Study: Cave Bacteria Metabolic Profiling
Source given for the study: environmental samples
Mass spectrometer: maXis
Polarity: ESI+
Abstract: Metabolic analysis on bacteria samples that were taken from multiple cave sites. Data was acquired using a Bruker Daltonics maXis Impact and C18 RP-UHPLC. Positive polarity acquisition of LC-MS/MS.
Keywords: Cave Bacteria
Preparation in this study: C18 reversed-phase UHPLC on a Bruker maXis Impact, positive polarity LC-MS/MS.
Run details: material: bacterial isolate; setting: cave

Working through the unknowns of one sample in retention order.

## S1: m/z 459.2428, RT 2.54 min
217.120   999 "C9H17N2O4+"
229.155   638 "C11H21N2O3+"
215.139   592 "C10H19N2O3+"
197.133   311 "C15H17+"
203.100   309
231.089   215
215.106   209 "C14H15O2+"
116.073   208
148.065   206
245.112   192 "C10H17N2O5+"
136.074   181
202.130   179
102.054   172 "C4H8NO2+"
110.071   163 "C5H8N3+"
188.094   158
141.103   156 "C7H13N2O+"
130.053   155
152.103   147 "C4H14N3O3+"
259.049   136
313.104   126 "C13H17N2O7+"
166.054   122
218.119   122 "C13H16NO2+"
374.131   118
155.078   116
100.117   112
187.107   112 "C8H15N2O3+"
237.162   109
84.964   108
Call: Likely formula C20H34N4O8 ([M+H]+, ion C20H35N4O8+). Class: Polypeptides. This scan alone may not settle the call. Estimated probability 0.88.
Possible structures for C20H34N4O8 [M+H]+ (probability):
  7% CCC(C)C(NC(=O)C(N)CCC(=O)O)C(=O)N1CCCC1C(=O)NC(C(=O)O)C(C)O (in silico)
  5% CC(C)CC(NC(=O)C(N)CCC(=O)O)C(=O)N1CCCC1C(=O)NC(C(=O)O)C(C)O (in silico)
  88% not listed

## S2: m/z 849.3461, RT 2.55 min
849.346   999 "C33H53N8O18+ (precursor)"
245.077   781
346.123   597
475.165   593
242.151   565 "C11H20N3O3+"
358.157   430
588.252   394
560.257   357
716.306   352
231.096   317
262.103   287
570.245   214
263.104   165
375.189   154
412.125   148
441.193   145
589.248   144
229.155   142
603.222   142
447.171   139
487.213   139
213.085   136
749.297   136
158.081   129 "C7H12NO3+"
353.178   126
459.205   126
847.288   126
384.106   124
Call: Ion formula probably C33H53N8O18+. Estimated probability 0.67.

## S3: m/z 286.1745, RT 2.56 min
116.070   999 "C5H10NO2+"
143.118   891 "C7H15N2O+"
86.096   804 "C5H12N+"
110.071   637 "C5H8N3+"
129.102   559 "C6H13N2O+"
111.094   309 "C6H11N2+"
130.067   303 "C9H8N+"
120.080   285 "C8H10N+"
195.114   269 "C10H15N2O2+"
117.074   252
130.088   234
146.040   230
199.072   218 "C8H11N2O4+"
108.085   210
169.096   210 "C8H13N2O2+"
241.125   197
98.063   195
158.161   193
267.854   189
85.083   179
136.067   177
97.076   167 "C5H9N2+"
152.071   167 "C8H10NO2+"
126.061   165
102.052   163
224.101   163 "C10H14N3O3+"
138.072   159
226.114   159
Call: Likely formula C13H23N3O4 ([M+H]+, ion C13H24N3O4+). This scan alone may not settle the call. Estimated probability 0.78.
Possible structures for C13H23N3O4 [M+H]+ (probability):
  10% Gly-Leu-Pro, CC(C)CC(NC(=O)CN)C(=O)N1CCCC1C(=O)O
  8% CC(C)CC(N)C(=O)NCC(=O)N1CCCC1C(=O)O
  8% Gly-Ile-Pro, CCC(C)C(NC(=O)CN)C(=O)N1CCCC1C(=O)O
  6% Val-Ala-Pro, CC(NC(=O)C(N)C(C)C)C(=O)N1CCCC1C(=O)O
  5% Ala-Val-Pro, CC(N)C(=O)NC(C(=O)N1CCCC1C(=O)O)C(C)C
  63% not listed

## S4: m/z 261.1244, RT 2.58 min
120.081   999 "C8H10N+"
107.049   666 "C7H7O+"
136.074   655 "C8H10NO+"
103.053   470 "C8H7+"
170.061   357 "C11H8NO+"
244.165   335
155.081   221 "C7H11N2O2+"
147.110   202
84.082   194 "C5H10N+"
118.064   157 "C8H8N+"
129.103   152 "C6H13N2O+"
119.046   150 "C3H7N2O3+"
154.074   149
98.024   147 "C4H4NO2+"
116.072   145 "C5H10NO2+"
130.067   144 "C9H8N+"
142.064   144 "C10H8N+"
146.057   141
95.060   140 "C5H7N2+"
113.073   135
98.060   134 "C5H8NO+"
108.053   134
173.982   131
158.062   130
157.132   126
120.057   123
147.068   123
121.086   121
Call: [M+H]+ of C14H16N2O3; probably cyclo(tyrosyl-prolyl), O=C1NC(Cc2ccc(O)cc2)C(=O)N2CCCC12 or a near isomer. Class: Carboxylic acids and derivatives. This scan alone may not settle the call. Estimated probability 0.84.
Possible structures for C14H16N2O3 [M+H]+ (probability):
  84% cyclo(tyrosyl-prolyl), O=C1NC(Cc2ccc(O)cc2)C(=O)N2CCCC12
  16% not listed

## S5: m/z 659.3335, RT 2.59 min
659.335   999 "C27H47N8O11+ (precursor)"
243.108   795
258.108   663
390.160   612
355.125   572
373.133   569
276.117   547
259.093   537
171.112   495
384.226   467
339.200   450
214.119   400 "C9H16N3O3+"
512.280   394
270.183   391
226.084   378
314.104   338
356.107   338
399.195   327
129.101   310 "C6H13N2O+"
132.076   310
495.253   293
401.253   277
423.191   273
391.163   267
402.240   254
183.112   248
642.310   247 "C27H44N7O11+"
157.095   238
Call: Likely formula C27H46N8O11 ([M+H]+, ion C27H47N8O11+). Estimated probability 0.86.
Possible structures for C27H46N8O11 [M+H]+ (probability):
  16% CCC(C)C(N)C(=O)NCC(=O)NC(C(=O)NC(CC(N)=O)C(=O)NC(CCC(N)=O)C(=O)NC(CCC(=O)O)C(=O)O)C(C)C (in silico)
  84% not listed

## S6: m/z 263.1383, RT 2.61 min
120.081   999 "C8H10N+"
116.070   323 "C5H10NO2+"
103.054   248 "C8H7+"
107.050   227 "C7H7O+"
121.084   137
129.102   135 "C6H13N2O+"
136.076   125 "C8H10NO+"
110.070   124
170.060   117 "C11H8NO+"
158.061   103 "C10H8NO+"
86.097   96 "C5H12N+"
244.167   88
84.045   87 "C4H6NO+"
98.060   83 "C5H8NO+"
167.086   80 "C13H11+"
91.054   77 "C7H7+"
132.077   75
166.082   75
84.081   74 "C5H10N+"
181.104   68
153.065   67 "C7H9N2O2+"
134.071   66
175.086   64 "C10H11N2O+"
120.035   62
226.153   60
154.076   60
157.078   58 "C10H9N2+"
149.074   56
Call: Likely formula C14H18N2O3 ([M+H]+, ion C14H19N2O3+). Estimated probability 0.84.

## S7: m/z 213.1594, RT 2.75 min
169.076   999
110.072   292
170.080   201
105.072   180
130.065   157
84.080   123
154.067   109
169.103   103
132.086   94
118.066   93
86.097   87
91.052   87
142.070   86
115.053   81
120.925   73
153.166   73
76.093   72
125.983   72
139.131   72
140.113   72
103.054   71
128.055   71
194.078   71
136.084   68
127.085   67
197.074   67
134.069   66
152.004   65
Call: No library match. No confident formula. Small ions: 86.097 C5H12N+, 84.080 C5H10N+.

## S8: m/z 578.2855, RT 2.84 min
229.155   999 "C11H21N2O3+"
215.139   338 "C10H19N2O3+"
376.190   291
332.126   284
350.137   271
185.092   248 "C8H13N2O3+"
514.285   238
312.190   220
268.129   193
259.075   169
217.119   157 "C9H17N2O4+"
203.102   143 "C8H15N2O4+"
314.170   130
230.157   124
167.082   121 "C8H11N2O2+"
358.178   119
267.133   104
175.107   102 "C7H15N2O3+"
181.097   98 "C9H13N2O2+"
195.077   89 "C9H11N2O3+"
578.283   79 "C24H44N5O9S+ (precursor)"
120.048   79 "C4H10NOS+"
245.098   73
224.102   73 "C10H14N3O3+"
428.212   72
157.096   69
331.160   68
359.190   68
Call: Likely formula C24H43N5O9S ([M+H]+, ion C24H44N5O9S+). Estimated probability 0.84.

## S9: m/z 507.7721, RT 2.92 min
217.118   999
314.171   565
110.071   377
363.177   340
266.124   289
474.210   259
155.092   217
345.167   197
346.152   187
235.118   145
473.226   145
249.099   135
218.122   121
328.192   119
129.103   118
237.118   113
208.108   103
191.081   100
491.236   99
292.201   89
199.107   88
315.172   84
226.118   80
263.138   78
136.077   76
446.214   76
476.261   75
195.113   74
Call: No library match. No confident formula.

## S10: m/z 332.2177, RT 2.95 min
219.134   999 "C9H19N2O4+"
86.097   854 "C5H12N+"
173.129   779 "C8H17N2O2+"
187.144   723 "C9H19N2O2+"
142.123   622 "C8H16NO+"
188.072   495
263.138   463
146.059   426 "C9H8NO+"
110.071   423 "C5H8N3+"
120.082   356 "C8H10N+"
118.085   274 "C5H12NO2+"
201.124   250 "C9H17N2O3+"
129.103   219 "C6H13N2O+"
175.087   216 "C10H11N2O+"
215.138   206 "C10H19N2O3+"
155.118   204 "C8H15N2O+"
84.044   203 "C4H6NO+"
152.108   200 "C9H14NO+"
84.080   189 "C5H10N+"
185.164   179 "C10H21N2O+"
116.072   176 "C5H10NO2+"
141.102   172 "C7H13N2O+"
220.136   155
115.087   153 "C5H11N2O+"
233.151   150 "C10H21N2O4+"
183.115   149 "C9H15N2O2+"
138.093   144
229.122   139
Call: Ion formula probably C15H30N3O5+. Estimated probability 0.60.
Possible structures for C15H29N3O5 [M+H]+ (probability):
  8% Leu-Thr-Val, CC(C)CC(N)C(=O)NC(C(=O)NC(C(=O)O)C(C)C)C(C)O
  6% Ile-Ser-Ile, CCC(C)C(N)C(=O)NC(CO)C(=O)NC(C(=O)O)C(C)CC
  5% Ile-Thr-Val, CCC(C)C(N)C(=O)NC(C(=O)NC(C(=O)O)C(C)C)C(C)O
  5% CCC(C)C(N)C(=O)NC(CCO)C(=O)NC(C(=O)O)C(C)C (in silico)
  76% not listed

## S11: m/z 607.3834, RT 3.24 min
213.125   999 "C10H17N2O3+"
296.198   755
197.130   755 "C10H17N2O2+"
169.135   357 "C9H17N2O+"
395.267   241
297.201   138
214.128   131
367.271   102
198.133   75
396.269   72
116.071   60 "C5H10NO2+"
607.383   48 "C30H51N6O7+ (precursor)"
170.137   36
171.150   35
393.250   34
312.194   32
492.317   27
314.171   26
368.274   25
217.123   21
268.202   21
199.141   21
211.145   20
298.204   20
Call: [M+H]+ of C30H50N6O7; a weak lead is CC(C)C(NC(=O)C1CCCN1)C(=O)NC(C(=O)NC(C(=O)N1CCCC1C(=O)N1CCCC1C(=O)O)C(C)C)C(C)C or something close to it. Estimated probability 0.64.
Possible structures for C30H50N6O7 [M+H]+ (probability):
  64% CC(C)C(NC(=O)C1CCCN1)C(=O)NC(C(=O)NC(C(=O)N1CCCC1C(=O)N1CCCC1C(=O)O)C(C)C)C(C)C
  4% CC(C)C(N)C(=O)N1CCCC1C(=O)NC(C(=O)NC(C(=O)N1CCCC1C(=O)N1CCCC1C(=O)O)C(C)C)C(C)C (in silico)
  32% not listed

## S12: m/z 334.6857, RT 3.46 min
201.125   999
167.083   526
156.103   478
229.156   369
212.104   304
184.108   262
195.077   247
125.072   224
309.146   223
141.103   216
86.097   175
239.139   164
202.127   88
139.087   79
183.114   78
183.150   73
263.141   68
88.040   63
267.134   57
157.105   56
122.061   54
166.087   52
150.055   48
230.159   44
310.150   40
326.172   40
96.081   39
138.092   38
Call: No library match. No confident formula. Small ions: 88.040 C3H6NO2+, 86.097 C5H12N+. Possible markers: 86.097 (leucine or isoleucine immonium).

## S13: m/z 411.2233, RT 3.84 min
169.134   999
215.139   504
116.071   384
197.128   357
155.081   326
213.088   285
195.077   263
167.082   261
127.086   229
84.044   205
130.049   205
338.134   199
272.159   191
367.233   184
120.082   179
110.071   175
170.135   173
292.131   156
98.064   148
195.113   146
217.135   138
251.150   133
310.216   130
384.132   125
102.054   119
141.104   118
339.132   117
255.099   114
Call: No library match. No confident formula. Precursor loses CO2 to 367.233. Small ions: 116.071 C5H10NO2+, 102.054 C4H8NO2+.

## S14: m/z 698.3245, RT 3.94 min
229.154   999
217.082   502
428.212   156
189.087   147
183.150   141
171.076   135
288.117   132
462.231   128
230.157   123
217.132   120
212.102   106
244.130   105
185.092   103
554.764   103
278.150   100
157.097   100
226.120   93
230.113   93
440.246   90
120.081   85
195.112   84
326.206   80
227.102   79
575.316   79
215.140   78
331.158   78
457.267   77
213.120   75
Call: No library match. No confident formula.

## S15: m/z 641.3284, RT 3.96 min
356.159   999
169.097   521 "C8H13N2O2+"
427.195   514
229.154   417 "C11H21N2O3+"
240.169   349
201.137   270
215.139   253 "C10H19N2O3+"
357.161   227
257.128   201 "C15H17N2O2+"
183.149   184 "C10H19N2O+"
428.200   183
268.164   178
116.070   174 "C5H10NO2+"
217.134   174 "C13H17N2O+"
230.112   172
526.267   157 "C27H36N5O6+"
498.268   151 "C26H36N5O5+"
141.101   149 "C7H13N2O+"
312.225   137
244.128   127
230.157   125
310.212   124
197.127   124 "C10H17N2O2+"
110.072   116 "C5H8N3+"
399.201   115
326.209   114
213.160   110 "C11H21N2O2+"
639.350   103
Call: Likely formula C32H44N6O8 ([M+H]+, ion C32H45N6O8+). Estimated probability 0.81.
Possible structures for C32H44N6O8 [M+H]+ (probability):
  10% CC(NC(=O)C1CCCN1C(=O)C(Cc1ccccc1)NC(=O)C1CCC(=O)N1)C(=O)NC(C(=O)N1CCCC1C(=O)O)C(C)C (in silico)
  90% not listed

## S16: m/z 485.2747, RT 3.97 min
201.138   999 "C13H17N2+"
132.081   914 "C9H10N+"
229.133   525 "C14H17N2O+"
257.128   342 "C15H17N2O2+"
241.155   338 "C12H21N2O3+"
202.143   199
133.083   163
212.066   116 "C8H10N3O4+"
116.071   105 "C5H10NO2+"
195.040   104 "C8H7N2O4+"
230.136   82
217.132   66
340.122   66
130.066   64 "C9H8N+"
183.150   62 "C10H19N2O+"
110.072   58 "C5H8N3+"
105.070   56 "C8H9+"
229.090   54
258.130   54
235.116   53
120.082   50 "C8H10N+"
323.097   44
388.221   44 "C21H30N3O4+"
102.054   43 "C4H8NO2+"
261.121   42
242.159   40
197.129   39
369.252   39
Call: Likely formula C26H36N4O5 ([M+H]+, ion C26H37N4O5+). Estimated probability 0.82.

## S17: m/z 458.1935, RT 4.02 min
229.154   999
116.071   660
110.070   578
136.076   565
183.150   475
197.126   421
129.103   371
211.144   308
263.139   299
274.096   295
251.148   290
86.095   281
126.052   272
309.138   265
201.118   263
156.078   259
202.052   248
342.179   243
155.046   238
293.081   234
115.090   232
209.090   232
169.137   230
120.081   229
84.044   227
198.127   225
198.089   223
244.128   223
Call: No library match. No confident formula. Small ions: 116.071 C5H10NO2+, 86.095 C5H12N+. Possible markers: 86.095 (leucine or isoleucine immonium).

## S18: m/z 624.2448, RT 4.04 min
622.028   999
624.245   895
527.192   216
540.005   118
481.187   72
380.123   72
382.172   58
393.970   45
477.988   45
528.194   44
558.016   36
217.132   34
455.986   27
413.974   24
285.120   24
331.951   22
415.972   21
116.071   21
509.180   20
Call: Likely formula C29H39N5O7S ([M+Na]+, ion C29H39N5NaO7S+).

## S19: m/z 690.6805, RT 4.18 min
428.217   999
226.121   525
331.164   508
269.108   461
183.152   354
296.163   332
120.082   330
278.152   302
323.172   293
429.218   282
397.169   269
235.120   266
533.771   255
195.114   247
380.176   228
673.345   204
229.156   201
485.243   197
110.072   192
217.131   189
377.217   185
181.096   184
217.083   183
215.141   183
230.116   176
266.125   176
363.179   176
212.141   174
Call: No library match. No confident formula.
